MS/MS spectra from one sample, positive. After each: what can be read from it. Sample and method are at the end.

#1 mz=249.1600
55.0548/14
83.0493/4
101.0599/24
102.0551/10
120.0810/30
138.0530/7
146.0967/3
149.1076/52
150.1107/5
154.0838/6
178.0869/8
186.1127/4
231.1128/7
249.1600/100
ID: Best ion formula, uncertain: C14H21N2O2+. RT 69 s.
Peak assignments: 55.0548: C4H7+ | 83.0493: C5H7O+ | 101.0599: C5H9O2+ | 102.0551: C4H8NO2+ | 120.0810: C8H10N+ | 146.0967: C10H12N+ | 149.1076: C9H13N2+ | 178.0869: C10H12NO2+ loss of C4H9N | 249.1600: C14H21N2O2+ (precursor)

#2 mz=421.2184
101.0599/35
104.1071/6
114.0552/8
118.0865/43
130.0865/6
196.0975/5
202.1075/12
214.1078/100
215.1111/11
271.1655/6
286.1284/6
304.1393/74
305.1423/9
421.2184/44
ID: Candidate ion formulas, none certain: C18H33N2O9+, score 0.71. Assuming C18H33N2O9+: fragments: 304.1393 C13H22NO7+, 286.1284 C13H20NO6+, 271.1655 C13H23N2O4+, 214.1078 C10H16NO4+, 202.1075 C9H16NO4+, 196.0975 C10H14NO3+, 130.0865 C6H12NO2+, 118.0865 C5H12NO2+, 114.0552 C5H8NO2+, 104.1071 C5H14NO+, 101.0599 C5H9O2+. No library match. RT 70 s.

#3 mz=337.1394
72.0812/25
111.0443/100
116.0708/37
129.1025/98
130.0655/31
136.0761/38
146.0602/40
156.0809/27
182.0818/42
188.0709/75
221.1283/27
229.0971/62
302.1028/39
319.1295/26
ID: Likely formula C16H20N2O6 ([M+H]+, ion C16H21N2O6+). This scan alone may not settle the call. RT 70 s.
Peak assignments: 72.0812: C4H10N+ | 111.0443: C6H7O2+ | 116.0708: C5H10NO2+ | 129.1025: C6H13N2O+ | 130.0655: C9H8N+ | 136.0761: C8H10NO+ | 146.0602: C9H8NO+ | 156.0809: C11H10N+ | 182.0818: C9H12NO3+ | 188.0709: C11H10NO2+ | 221.1283: C12H17N2O2+ | 229.0971: C13H13N2O2+ | 302.1028: C16H16NO5+ loss of H2O + NH3 | 319.1295: C16H19N2O5+ loss of H2O
Ranked candidates for C16H20N2O6 [M+H]+: NC(Cc1cn(C2OCC(O)C(O)C2O)c2ccccc12)C(=O)O: 0.07 | NC(Cc1c(C2OCC(O)C(O)C2O)[nH]c2ccccc12)C(=O)O: 0.06 | NC(Cc1cn(C2OC(CO)C(O)C2O)c2ccccc12)C(=O)O (in silico): 0.04 | O=C(O)C1Cc2c([nH]c3ccccc23)C(C(O)C(O)C(O)CO)N1: 0.04 | something else: 0.79

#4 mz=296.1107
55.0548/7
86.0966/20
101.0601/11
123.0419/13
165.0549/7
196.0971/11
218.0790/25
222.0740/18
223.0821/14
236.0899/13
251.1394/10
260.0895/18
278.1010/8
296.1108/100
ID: Best ion formula, uncertain: C12H19NNaO6+. Another ion of the same compound would help confirm this. RT 71 s.
Peak assignments: 55.0548: C4H7+ | 86.0966: C5H12N+ | 101.0601: C5H9O2+ | 123.0419: C5H8NaO2+ | 165.0549: C9H9O3+ | 196.0971: C10H14NO3+ | 218.0790: C10H13NNaO3+ loss of C2H6O3 | 222.0740: C9H13NNaO4+ loss of C3H6O2 | 236.0899: C10H15NNaO4+ loss of C2H4O2 | 278.1010: C12H17NNaO5+ loss of H2O | 296.1108: C12H19NNaO6+ (precursor)

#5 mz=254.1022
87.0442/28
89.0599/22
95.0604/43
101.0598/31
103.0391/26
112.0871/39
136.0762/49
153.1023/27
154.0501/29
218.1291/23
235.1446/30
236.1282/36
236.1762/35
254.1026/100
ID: Best ion formula, uncertain: C12H16NO5+. RT 72 s.
Peak assignments: 87.0442: C4H7O2+ | 89.0599: C4H9O2+ | 101.0598: C5H9O2+ | 103.0391: C4H7O3+ | 136.0762: C8H10NO+ | 154.0501: C7H8NO3+ | 254.1026: C12H16NO5+ (precursor)

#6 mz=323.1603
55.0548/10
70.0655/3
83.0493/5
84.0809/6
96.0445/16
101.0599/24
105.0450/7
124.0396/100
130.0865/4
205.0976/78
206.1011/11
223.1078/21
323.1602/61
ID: Likely formula C16H22N2O5 ([M+H]+, ion C16H23N2O5+). This scan alone may not settle the call. RT 73 s.
Peak assignments: 55.0548: C4H7+ | 83.0493: C5H7O+ | 84.0809: C5H10N+ | 96.0445: C5H6NO+ | 101.0599: C5H9O2+ | 105.0450: C6H5N2+ | 124.0396: C6H6NO2+ | 205.0976: C11H13N2O2+ | 223.1078: C11H15N2O3+ | 323.1602: C16H23N2O5+ (precursor)

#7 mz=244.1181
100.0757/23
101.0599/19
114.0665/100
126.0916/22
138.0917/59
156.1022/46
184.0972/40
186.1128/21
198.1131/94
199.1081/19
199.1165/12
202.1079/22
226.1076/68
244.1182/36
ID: Likely formula C11H17NO5 ([M+H]+, ion C11H18NO5+). Likely class: Carboxylic acids and derivatives. RT 77 s.
Peak assignments: 100.0757: C5H10NO+ | 101.0599: C5H9O2+ | 126.0916: C7H12NO+ | 138.0917: C8H12NO+ | 156.1022: C8H14NO2+ loss of C3H4O3 | 184.0972: C9H14NO3+ loss of C2H4O2 | 186.1128: C9H16NO3+ loss of C2H2O2 | 198.1131: C10H16NO3+ loss of CH2O2 | 202.1079: C9H16NO4+ loss of C2H2O | 226.1076: C11H16NO4+ loss of H2O | 244.1182: C11H18NO5+ (precursor)
Ranked candidates for C11H17NO5 [M+H]+: CC(C)C(NC(=O)CC=CCC(=O)O)C(=O)O (in silico): 0.14 | something else: 0.86

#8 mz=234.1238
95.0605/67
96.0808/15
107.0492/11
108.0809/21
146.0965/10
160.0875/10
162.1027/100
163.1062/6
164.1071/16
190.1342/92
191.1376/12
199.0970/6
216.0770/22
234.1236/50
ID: Likely formula C12H15N3O2 ([M+H]+, ion C12H16N3O2+). RT 77 s.
Peak assignments: 95.0605: C5H7N2+ | 96.0808: C6H10N+ | 107.0492: C7H7O+ | 108.0809: C7H10N+ | 146.0965: C10H12N+ loss of C2H4N2O2 | 160.0875: C9H10N3+ loss of C3H6O2 | 162.1027: C9H12N3+ loss of C3H4O2 | 164.1071: C10H14NO+ loss of C2H2N2O | 190.1342: C11H16N3+ loss of CO2 | 234.1236: C12H16N3O2+ (precursor)

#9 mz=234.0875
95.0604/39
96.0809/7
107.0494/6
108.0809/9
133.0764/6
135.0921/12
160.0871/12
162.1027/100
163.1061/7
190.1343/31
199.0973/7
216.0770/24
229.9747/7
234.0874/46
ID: Composition C11H12N3O3+; not identified further. This scan alone may not settle the call. RT 79 s.
Peak assignments: 95.0604: C5H7N2+ | 107.0494: C7H7O+ | 108.0809: C7H10N+ | 133.0764: C8H9N2+ | 135.0921: C8H11N2+ loss of C3HNO3 | 160.0871: C9H10N3+ loss of C2H2O3 | 162.1027: C9H12N3+ loss of C2O3 | 216.0770: C11H10N3O2+ loss of H2O | 234.0874: C11H12N3O3+ (precursor)
Ranked candidates for C11H11N3O3 [M+H]+: O=Cc1cccn1C(Cc1cnc[nH]1)C(=O)O (in silico): 0.15 | something else: 0.85

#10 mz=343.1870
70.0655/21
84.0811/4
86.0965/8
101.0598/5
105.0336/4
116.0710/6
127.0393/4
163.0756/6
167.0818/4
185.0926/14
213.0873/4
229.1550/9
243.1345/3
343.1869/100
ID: Best ion formula, uncertain: C16H27N2O6+. RT 80 s.
Peak assignments: 70.0655: C4H8N+ | 84.0811: C5H10N+ | 86.0965: C5H12N+ | 101.0598: C5H9O2+ | 105.0336: C7H5O+ | 116.0710: C5H10NO2+ | 127.0393: C6H7O3+ | 163.0756: C10H11O2+ | 167.0818: C8H11N2O2+ | 185.0926: C8H13N2O3+ | 213.0873: C9H13N2O4+ | 229.1550: C11H21N2O3+ | 243.1345: C11H19N2O4+ | 343.1869: C16H27N2O6+ (precursor)

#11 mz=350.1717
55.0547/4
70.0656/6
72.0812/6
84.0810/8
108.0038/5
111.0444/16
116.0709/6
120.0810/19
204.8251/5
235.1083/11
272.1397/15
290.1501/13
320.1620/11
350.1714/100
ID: Best ion formula, uncertain: C17H24N3O5+. This scan alone may not settle the call. RT 81 s.
Peak assignments: 55.0547: C4H7+ | 70.0656: C4H8N+ | 72.0812: C4H10N+ | 84.0810: C5H10N+ | 111.0444: C6H7O2+ | 116.0709: C5H10NO2+ | 120.0810: C8H10N+ | 235.1083: C12H15N2O3+ | 272.1397: C15H18N3O2+ loss of C2H6O3 | 290.1501: C15H20N3O3+ loss of C2H4O2 | 320.1620: C16H22N3O4+ loss of CH2O | 350.1714: C17H24N3O5+ (precursor)
Ranked candidates for C17H23N3O5 [M+H]+: CC(=O)Nc1c([N+](=O)[O-])cc2c(c1N1CCCC1)CC(O)C(C)(C)O2: 0.24 | something else: 0.76

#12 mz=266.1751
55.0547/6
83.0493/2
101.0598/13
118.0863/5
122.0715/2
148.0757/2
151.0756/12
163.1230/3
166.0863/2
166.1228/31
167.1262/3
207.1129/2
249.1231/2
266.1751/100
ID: Likely formula C15H23NO3 ([M+H]+, ion C15H24NO3+). RT 87 s.
Peak assignments: 55.0547: C4H7+ | 83.0493: C5H7O+ | 101.0598: C5H9O2+ | 118.0863: C5H12NO2+ | 148.0757: C9H10NO+ | 151.0756: C9H11O2+ | 166.0863: C9H12NO2+ | 166.1228: C10H16NO+ | 266.1751: C15H24NO3+ (precursor)

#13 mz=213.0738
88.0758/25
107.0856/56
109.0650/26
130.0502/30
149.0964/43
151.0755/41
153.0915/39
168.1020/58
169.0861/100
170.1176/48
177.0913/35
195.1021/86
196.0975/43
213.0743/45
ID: Formula: undetermined. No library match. RT 89 s.

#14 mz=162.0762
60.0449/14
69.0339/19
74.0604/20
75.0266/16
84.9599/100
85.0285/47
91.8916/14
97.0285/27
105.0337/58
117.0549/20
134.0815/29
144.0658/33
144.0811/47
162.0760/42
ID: Composition C6H12NO4+; not identified further. RT 95 s.

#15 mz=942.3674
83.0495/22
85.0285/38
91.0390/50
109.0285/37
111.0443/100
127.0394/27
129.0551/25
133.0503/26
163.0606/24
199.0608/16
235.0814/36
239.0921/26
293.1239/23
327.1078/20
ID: Fragments with one fitting formula: 163.0606 C6H11O5+, 129.0551 C6H9O3+, 127.0394 C6H7O3+, 111.0443 C6H7O2+, 109.0285 C6H5O2+, 91.0390 C3H7O3+, 85.0285 C4H5O2+, 83.0495 C5H7O+. Formula: undetermined. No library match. RT 97 s.

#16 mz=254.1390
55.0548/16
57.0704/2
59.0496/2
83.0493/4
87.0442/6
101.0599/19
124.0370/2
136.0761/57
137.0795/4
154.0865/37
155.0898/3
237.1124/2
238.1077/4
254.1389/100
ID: Likely formula C13H19NO4 ([M+H]+, ion C13H20NO4+). RT 101 s.
Peak assignments: 55.0548: C4H7+ | 83.0493: C5H7O+ | 87.0442: C4H7O2+ | 101.0599: C5H9O2+ | 136.0761: C8H10NO+ | 154.0865: C8H12NO2+ | 238.1077: C12H16NO4+ loss of CH4 | 254.1389: C13H20NO4+ (precursor)

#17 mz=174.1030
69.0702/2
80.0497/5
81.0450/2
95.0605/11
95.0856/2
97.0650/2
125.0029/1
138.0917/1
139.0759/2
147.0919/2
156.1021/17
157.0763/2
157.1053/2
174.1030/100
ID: Best ion formula, uncertain: C10H12N3+. The call may need more than this one scan. RT 102 s.

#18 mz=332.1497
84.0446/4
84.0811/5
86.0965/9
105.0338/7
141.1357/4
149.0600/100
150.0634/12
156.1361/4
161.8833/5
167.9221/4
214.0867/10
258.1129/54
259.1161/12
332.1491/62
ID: Best ion formula, uncertain: C18H22NO5+. RT 104 s.
Peak assignments: 84.0446: C4H6NO+ | 84.0811: C5H10N+ | 86.0965: C5H12N+ | 105.0338: C7H5O+ | 149.0600: C9H9O2+ | 214.0867: C13H12NO2+ | 258.1129: C15H16NO3+ loss of C3H6O2 | 332.1491: C18H22NO5+ (precursor)
Ranked candidates for C18H18O5 [M+NH4]+: Diethylene glycol dibenzoate, O=C(OCCOCCOC(=O)c1ccccc1)c1ccccc1: 0.16 | something else: 0.84

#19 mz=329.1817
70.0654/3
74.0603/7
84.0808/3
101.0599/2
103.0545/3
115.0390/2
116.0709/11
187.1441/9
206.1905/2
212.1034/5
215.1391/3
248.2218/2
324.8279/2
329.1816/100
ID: Best ion formula, uncertain: C14H25N4O5+. This scan alone may not settle the call. RT 105 s.
Peak assignments: 70.0654: C4H8N+ | 74.0603: C3H8NO+ | 84.0808: C5H10N+ | 101.0599: C5H9O2+ | 103.0545: C8H7+ | 115.0390: C5H7O3+ | 116.0709: C5H10NO2+ | 187.1441: C9H19N2O2+ | 212.1034: C9H14N3O3+ | 215.1391: C10H19N2O3+ | 329.1816: C14H25N4O5+ (precursor)
Ranked candidates for C14H24N4O5 [M+H]+: CC(N)C(=O)NC(C)C(=O)NC(C)C(=O)N1CCCC1C(=O)O: 0.22 | Asn-Val-Pro, CC(C)C(NC(=O)C(N)CC(N)=O)C(=O)N1CCCC1C(=O)O: 0.05 | something else: 0.73

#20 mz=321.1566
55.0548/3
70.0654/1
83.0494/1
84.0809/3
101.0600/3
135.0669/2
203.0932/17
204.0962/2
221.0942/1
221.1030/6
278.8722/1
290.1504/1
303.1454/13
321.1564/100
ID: Best ion formula, uncertain: C15H21N4O4+. This scan alone may not settle the call. RT 109 s.
Peak assignments: 55.0548: C4H7+ | 70.0654: C4H8N+ | 83.0494: C5H7O+ | 84.0809: C5H10N+ | 101.0600: C5H9O2+ | 135.0669: C6H7N4+ | 203.0932: C10H11N4O+ | 221.1030: C10H13N4O2+ | 303.1454: C15H19N4O3+ loss of H2O | 321.1564: C15H21N4O4+ (precursor)

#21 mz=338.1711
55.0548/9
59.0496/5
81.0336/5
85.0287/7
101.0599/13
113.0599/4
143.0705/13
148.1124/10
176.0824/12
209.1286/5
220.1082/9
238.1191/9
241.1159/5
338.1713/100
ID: Best ion formula, uncertain: C16H24N3O5+. RT 110 s.
Peak assignments: 55.0548: C4H7+ | 59.0496: C3H7O+ | 81.0336: C5H5O+ | 85.0287: C4H5O2+ | 101.0599: C5H9O2+ | 113.0599: C6H9O2+ | 143.0705: C7H11O3+ | 148.1124: C10H14N+ | 176.0824: C9H10N3O+ | 209.1286: C11H17N2O2+ | 220.1082: C11H14N3O2+ | 238.1191: C11H16N3O3+ | 338.1713: C16H24N3O5+ (precursor)

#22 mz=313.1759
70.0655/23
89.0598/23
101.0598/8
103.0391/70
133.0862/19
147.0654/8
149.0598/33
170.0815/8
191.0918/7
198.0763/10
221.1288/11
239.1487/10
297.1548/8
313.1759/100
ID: Fragments with one fitting formula: 170.0815 C8H12NO3+, 133.0862 C6H13O3+, 103.0391 C4H7O3+, 101.0598 C5H9O2+, 89.0598 C4H9O2+, 70.0655 C4H8N+. Candidate ion formulas, none certain: C15H25N2O5+, score 0.40. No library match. RT 112 s.

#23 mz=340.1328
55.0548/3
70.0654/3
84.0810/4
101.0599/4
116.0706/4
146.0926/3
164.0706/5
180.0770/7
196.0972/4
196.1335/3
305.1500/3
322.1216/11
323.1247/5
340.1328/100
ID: Likely formula C15H21N3O4S ([M+H]+, ion C15H22N3O4S+). RT 114 s.
Peak assignments: 55.0548: C4H7+ | 70.0654: C4H8N+ | 84.0810: C5H10N+ | 101.0599: C5H9O2+ | 116.0706: C5H10NO2+ | 146.0926: C5H12N3O2+ | 164.0706: C9H10NO2+ | 180.0770: C8H10N3O2+ | 196.0972: C10H14NO3+ | 196.1335: C11H18NO2+ | 322.1216: C15H20N3O3S+ loss of H2O | 340.1328: C15H22N3O4S+ (precursor)
Ranked candidates for C15H21N3O4S [M+H]+: Panipenem, CC(=N)N1CCC(SC2=C(C(=O)O)N3C(=O)C(C(C)O)C3C2)C1: 0.47 | CCN(CC)S(=O)(=O)c1ccc2c(c1)nc(CCC(=O)O)n2C: 0.04 | something else: 0.49

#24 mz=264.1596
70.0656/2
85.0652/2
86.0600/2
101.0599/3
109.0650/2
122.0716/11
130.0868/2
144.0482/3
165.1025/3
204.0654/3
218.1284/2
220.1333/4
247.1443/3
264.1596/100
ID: Likely formula C15H21NO3 ([M+H]+, ion C15H22NO3+). RT 116 s.

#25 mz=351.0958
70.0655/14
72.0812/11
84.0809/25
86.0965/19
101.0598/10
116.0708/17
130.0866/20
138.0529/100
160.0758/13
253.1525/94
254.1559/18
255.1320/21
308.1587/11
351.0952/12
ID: Fragments with one fitting formula: 130.0866 C6H12NO2+, 116.0708 C5H10NO2+, 101.0598 C5H9O2+, 86.0965 C5H12N+, 84.0809 C5H10N+, 72.0812 C4H10N+, 70.0655 C4H8N+. Formula: undetermined. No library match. RT 120 s.

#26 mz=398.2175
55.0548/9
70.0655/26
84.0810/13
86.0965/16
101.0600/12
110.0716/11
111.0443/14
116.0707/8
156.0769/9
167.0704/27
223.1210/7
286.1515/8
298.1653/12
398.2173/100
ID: Fragments with one fitting formula: 156.0769 C6H10N3O2+, 116.0707 C5H10NO2+, 111.0443 C6H7O2+, 110.0716 C5H8N3+, 101.0600 C5H9O2+, 86.0965 C5H12N+, 84.0810 C5H10N+, 70.0655 C4H8N+, 55.0548 C4H7+. Formula: undetermined. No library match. RT 125 s.

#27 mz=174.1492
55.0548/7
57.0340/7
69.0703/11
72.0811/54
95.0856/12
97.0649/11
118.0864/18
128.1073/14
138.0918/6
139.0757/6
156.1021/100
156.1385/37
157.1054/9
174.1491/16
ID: Composition C9H20NO2+; not identified further. RT 127 s.
Peak assignments: 55.0548: C4H7+ | 57.0340: C3H5O+ | 69.0703: C5H9+ | 72.0811: C4H10N+ | 95.0856: C7H11+ loss of C2H9NO2 | 97.0649: C6H9O+ loss of C3H11NO | 118.0864: C5H12NO2+ loss of C4H8 | 128.1073: C7H14NO+ loss of C2H6O | 156.1385: C9H18NO+ loss of H2O | 174.1491: C9H20NO2+ (precursor)
Ranked candidates for C9H19NO2 [M+H]+: 9-aminononanoic acid, NCCCCCCCCC(=O)O: 0.19 | something else: 0.81

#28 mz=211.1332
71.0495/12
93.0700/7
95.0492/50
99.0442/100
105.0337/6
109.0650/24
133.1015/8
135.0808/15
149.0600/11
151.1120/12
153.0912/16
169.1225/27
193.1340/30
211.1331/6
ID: Likely formula C12H18O3 ([M+H]+, ion C12H19O3+). RT 127 s.
Peak assignments: 71.0495: C4H7O+ | 93.0700: C7H9+ | 95.0492: C6H7O+ | 99.0442: C5H7O2+ | 105.0337: C7H5O+ | 109.0650: C7H9O+ | 133.1015: C10H13+ loss of C2H6O3 | 135.0808: C9H11O+ loss of C3H8O2 | 149.0600: C9H9O2+ loss of C3H10O | 151.1120: C10H15O+ loss of C2H4O2 | 153.0912: C9H13O2+ loss of C3H6O | 169.1225: C10H17O2+ loss of C2H2O | 211.1331: C12H19O3+ (precursor)

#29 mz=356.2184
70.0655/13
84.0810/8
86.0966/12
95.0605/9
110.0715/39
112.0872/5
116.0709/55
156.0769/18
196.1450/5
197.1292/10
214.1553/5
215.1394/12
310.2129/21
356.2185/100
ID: Best ion formula, uncertain: C17H30N3O5+. This scan alone may not settle the call. RT 128 s.
Peak assignments: 70.0655: C4H8N+ | 84.0810: C5H10N+ | 86.0966: C5H12N+ | 95.0605: C5H7N2+ | 110.0715: C5H8N3+ | 112.0872: C5H10N3+ | 116.0709: C5H10NO2+ | 156.0769: C6H10N3O2+ | 196.1450: C10H18N3O+ | 197.1292: C10H17N2O2+ | 214.1553: C10H20N3O2+ | 215.1394: C10H19N2O3+ | 310.2129: C16H28N3O3+ loss of CH2O2 | 356.2185: C17H30N3O5+ (precursor)

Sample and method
Organism: Homo sapiens
Acquired on: Q Exactive
Study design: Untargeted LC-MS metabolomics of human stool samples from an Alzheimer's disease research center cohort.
Material: stool
Data set: U19 Stanford ADRC Samples
